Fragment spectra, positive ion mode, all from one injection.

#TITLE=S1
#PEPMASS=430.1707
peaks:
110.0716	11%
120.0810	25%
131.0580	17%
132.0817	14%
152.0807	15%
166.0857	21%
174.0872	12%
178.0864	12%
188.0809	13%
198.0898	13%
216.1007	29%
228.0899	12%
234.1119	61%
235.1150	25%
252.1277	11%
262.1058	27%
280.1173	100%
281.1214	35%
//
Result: Assigned ions: 280.1173 C14H18NO5+, 234.1119 C13H16NO3+, 216.1007 C13H14NO2+, 120.0810 C8H10N+. C19H28NO10+; most likely C19H27NO10 as [M+H]+. No structure assigned. Observed at 39 s.

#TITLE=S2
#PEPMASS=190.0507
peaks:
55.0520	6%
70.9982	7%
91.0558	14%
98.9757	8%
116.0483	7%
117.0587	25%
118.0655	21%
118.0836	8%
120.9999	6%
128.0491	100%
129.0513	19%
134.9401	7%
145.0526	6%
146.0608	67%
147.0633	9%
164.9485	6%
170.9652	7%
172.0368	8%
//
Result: C10H8NO3+; most likely C10H7NO3 as [M+H]+. No structure assigned. This scan alone may not settle the call. Observed at 42 s.

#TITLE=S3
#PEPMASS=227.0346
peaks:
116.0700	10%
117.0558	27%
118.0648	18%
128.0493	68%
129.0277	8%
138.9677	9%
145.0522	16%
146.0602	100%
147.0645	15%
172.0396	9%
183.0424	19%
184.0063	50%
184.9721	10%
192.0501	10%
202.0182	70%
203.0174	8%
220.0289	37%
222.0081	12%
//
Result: Probably not a sample metabolite as such: calcium adduct ion, CaC8H10N3ONa+. Observed at 42 s.

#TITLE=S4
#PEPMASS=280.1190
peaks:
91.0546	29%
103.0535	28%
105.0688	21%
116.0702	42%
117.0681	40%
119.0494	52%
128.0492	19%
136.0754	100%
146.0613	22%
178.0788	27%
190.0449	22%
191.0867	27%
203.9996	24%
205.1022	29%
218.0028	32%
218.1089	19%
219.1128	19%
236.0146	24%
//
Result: Tentative composition C14H18NO5+. This scan alone may not settle the call. Some main peaks are unassigned, so the spectrum may be mixed. Observed at 44 s.

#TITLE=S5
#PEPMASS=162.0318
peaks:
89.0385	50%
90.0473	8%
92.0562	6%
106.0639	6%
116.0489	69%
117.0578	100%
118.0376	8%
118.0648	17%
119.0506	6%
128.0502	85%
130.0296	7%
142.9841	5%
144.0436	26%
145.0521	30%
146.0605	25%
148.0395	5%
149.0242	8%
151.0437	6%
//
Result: Low-mass fragments fit 89.0385 C7H5+. Observed at 45 s.

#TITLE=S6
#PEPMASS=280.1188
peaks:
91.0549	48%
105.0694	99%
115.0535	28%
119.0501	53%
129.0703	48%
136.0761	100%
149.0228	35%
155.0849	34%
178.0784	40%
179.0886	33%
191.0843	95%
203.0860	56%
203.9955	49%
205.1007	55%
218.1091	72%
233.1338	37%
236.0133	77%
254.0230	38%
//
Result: Tentative composition C14H18NO5+. This scan alone may not settle the call. Some main peaks are unassigned, so the spectrum may be mixed. Observed at 45 s.

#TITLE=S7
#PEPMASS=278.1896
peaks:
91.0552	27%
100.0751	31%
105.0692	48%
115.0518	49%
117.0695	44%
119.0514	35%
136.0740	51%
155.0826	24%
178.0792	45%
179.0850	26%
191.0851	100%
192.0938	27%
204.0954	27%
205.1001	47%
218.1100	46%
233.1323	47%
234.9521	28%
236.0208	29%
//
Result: Assigned ions: 233.1323 C18H17+, 205.1001 C16H13+, 191.0851 C15H11+, 117.0695 C9H9+, 105.0692 C8H9+, 91.0552 C7H7+. The ion is C20H24N+. Observed at 48 s.

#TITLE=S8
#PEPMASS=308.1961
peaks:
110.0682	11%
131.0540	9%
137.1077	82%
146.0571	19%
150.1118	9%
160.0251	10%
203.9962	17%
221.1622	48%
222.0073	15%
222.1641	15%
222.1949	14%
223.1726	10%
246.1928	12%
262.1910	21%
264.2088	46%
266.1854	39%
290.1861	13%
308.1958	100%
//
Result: Fragments: 266.1854 C14H24N3O2+, 264.2088 C15H26N3O+, 137.1077 C8H13N2+. Tentative composition C16H26N3O3+. Observed at 48 s.

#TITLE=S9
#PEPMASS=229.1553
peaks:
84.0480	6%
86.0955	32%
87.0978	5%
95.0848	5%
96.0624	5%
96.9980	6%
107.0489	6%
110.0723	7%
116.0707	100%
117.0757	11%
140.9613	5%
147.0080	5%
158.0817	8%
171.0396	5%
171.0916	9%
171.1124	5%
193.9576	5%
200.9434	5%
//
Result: C11H21N2O3+; most likely C11H20N2O3 as [M+H]+. No structure assigned. Class: Carboxylic acids and derivatives. Observed at 54 s.

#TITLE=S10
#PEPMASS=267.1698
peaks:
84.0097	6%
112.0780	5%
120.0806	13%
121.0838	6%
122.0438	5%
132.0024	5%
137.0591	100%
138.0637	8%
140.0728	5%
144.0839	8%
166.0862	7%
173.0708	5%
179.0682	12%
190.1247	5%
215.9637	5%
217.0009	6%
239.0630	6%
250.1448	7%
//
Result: C14H23N2O3+; most likely C14H22N2O3 as [M+H]+. No structure assigned. Observed at 57 s.

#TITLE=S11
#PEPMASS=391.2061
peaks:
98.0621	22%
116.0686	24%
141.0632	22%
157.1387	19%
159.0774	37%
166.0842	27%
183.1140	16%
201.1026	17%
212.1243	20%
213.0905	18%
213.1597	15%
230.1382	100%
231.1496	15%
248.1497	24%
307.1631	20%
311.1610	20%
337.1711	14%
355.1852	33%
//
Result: C17H31N2O8+; most likely C17H30N2O8 as [M+H]+. No structure assigned. This scan alone may not settle the call. Observed at 63 s.
Chance of each structure for C17H30N2O8 [M+H]+: CC(C)CC(NCC(=O)C(O)C(O)C(O)CO)C(=O)N1CCCC1C(=O)O (in silico) (0.10); CCC(C)C(NCC(=O)C(O)C(O)C(O)CO)C(=O)N1CCCC1C(=O)O (in silico) (0.03); not listed (0.87)

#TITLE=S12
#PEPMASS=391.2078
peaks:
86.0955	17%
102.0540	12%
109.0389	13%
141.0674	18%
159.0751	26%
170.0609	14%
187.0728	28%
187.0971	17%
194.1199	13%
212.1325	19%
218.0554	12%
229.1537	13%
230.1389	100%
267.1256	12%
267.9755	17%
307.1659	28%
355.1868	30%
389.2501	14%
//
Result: The ion is C17H31N2O8+. This scan alone may not settle the call. Observed at 65 s.

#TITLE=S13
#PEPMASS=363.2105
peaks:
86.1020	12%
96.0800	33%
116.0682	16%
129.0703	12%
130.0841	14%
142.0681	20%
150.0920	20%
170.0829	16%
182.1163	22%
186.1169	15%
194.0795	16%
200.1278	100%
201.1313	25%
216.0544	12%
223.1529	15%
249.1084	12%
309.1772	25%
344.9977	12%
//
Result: Low-mass fragments fit 150.0920 C9H12NO+, 129.0703 C10H9+. Observed at 68 s.

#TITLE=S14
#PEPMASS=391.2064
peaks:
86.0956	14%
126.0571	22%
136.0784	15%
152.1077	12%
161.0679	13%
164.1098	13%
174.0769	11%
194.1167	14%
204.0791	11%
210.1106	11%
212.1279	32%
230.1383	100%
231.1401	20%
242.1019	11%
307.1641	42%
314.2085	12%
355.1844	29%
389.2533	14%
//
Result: Candidate ion formulas, none certain: C17H31N2O8+ (69% of fragment height). Mass differences fit 2 H2O to 355.1844. Low-mass fragments fit 152.1077 C9H14NO+, 86.0956 C5H12N+. Observed at 75 s.

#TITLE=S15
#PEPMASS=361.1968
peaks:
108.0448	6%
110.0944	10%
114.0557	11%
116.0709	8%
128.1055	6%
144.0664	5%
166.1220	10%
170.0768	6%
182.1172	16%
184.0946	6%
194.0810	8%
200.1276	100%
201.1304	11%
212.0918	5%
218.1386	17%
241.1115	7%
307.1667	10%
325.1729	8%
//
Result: Peaks explained: 218.1386 C10H20NO4+, 200.1276 C10H18NO3+, 182.1172 C10H16NO2+. Tentative composition C16H29N2O7+. Observed at 79 s.

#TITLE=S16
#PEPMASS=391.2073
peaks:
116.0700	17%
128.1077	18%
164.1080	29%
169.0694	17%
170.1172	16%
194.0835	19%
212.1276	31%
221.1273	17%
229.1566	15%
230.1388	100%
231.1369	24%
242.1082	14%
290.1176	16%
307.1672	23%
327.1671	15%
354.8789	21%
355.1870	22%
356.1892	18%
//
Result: Mass differences fit 2 H2O to 355.1870, C6H10O5 to 229.1566. Low-mass fragments fit 164.1080 C10H14NO+, 128.1077 C7H14NO+, 116.0700 C5H10NO2+. Observed at 79 s.

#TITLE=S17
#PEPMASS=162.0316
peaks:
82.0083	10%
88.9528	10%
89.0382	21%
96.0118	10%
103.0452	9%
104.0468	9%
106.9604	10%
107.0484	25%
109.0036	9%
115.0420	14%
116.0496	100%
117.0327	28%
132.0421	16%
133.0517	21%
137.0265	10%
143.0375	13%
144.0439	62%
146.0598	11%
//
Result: Low-mass fragments fit 89.0382 C7H5+. Observed at 89 s.

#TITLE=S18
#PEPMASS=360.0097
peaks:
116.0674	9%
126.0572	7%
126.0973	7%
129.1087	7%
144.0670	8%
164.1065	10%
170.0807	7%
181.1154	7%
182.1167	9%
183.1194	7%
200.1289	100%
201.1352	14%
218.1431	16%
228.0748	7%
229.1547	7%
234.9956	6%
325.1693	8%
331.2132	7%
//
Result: Unassigned. Observed at 101 s.

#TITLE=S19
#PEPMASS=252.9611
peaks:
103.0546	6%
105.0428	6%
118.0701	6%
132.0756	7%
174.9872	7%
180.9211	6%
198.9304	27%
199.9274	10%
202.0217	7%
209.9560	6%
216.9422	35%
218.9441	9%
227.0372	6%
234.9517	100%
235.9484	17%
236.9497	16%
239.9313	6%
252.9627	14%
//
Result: Reads as inorganic or metal-containing ion. Observed at 103 s.

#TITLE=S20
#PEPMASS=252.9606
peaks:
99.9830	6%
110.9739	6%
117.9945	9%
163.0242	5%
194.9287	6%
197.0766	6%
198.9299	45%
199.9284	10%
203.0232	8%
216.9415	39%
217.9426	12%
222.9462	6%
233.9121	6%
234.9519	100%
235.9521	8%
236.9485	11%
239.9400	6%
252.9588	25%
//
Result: Reads as inorganic or metal-containing ion. Observed at 106 s.

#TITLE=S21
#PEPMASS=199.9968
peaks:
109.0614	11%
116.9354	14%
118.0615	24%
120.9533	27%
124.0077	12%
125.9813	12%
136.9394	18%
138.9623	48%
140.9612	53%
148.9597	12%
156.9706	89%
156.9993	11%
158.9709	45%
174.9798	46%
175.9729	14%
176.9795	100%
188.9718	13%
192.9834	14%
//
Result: Reads as inorganic or metal-containing ion. Observed at 110 s.

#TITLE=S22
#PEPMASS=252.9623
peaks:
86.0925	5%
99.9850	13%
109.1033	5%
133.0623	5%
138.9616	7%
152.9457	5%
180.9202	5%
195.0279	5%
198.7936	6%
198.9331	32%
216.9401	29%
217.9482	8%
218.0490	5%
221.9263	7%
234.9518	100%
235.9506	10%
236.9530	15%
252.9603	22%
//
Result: Reads as inorganic or metal-containing ion. Observed at 111 s.

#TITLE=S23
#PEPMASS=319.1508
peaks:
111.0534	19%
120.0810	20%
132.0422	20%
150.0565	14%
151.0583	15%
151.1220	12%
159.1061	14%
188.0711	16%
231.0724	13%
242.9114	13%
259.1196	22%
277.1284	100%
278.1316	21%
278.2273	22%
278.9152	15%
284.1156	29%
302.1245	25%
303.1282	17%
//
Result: Tentative composition C14H19N6O3+. This scan alone may not settle the call. Observed at 112 s.

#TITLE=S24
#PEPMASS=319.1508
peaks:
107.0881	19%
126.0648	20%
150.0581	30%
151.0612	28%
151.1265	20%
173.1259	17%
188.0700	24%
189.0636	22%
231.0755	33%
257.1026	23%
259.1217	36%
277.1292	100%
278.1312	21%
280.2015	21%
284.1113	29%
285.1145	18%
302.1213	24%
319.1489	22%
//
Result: Tentative composition C14H19N6O3+. This scan alone may not settle the call. Observed at 114 s.

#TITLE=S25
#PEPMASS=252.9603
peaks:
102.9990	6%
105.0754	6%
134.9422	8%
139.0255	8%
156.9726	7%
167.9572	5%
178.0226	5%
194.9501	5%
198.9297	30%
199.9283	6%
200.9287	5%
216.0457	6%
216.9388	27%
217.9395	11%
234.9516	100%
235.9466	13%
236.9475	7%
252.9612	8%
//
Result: Reads as inorganic or metal-containing ion. Observed at 116 s.

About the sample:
Sample origin: Mus musculus
Instrument: maXis
Treatment stage: Treatment
Time: day of treatment: d3
Method: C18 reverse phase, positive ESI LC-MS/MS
Treatment: GOS in drinking water
Material: feces
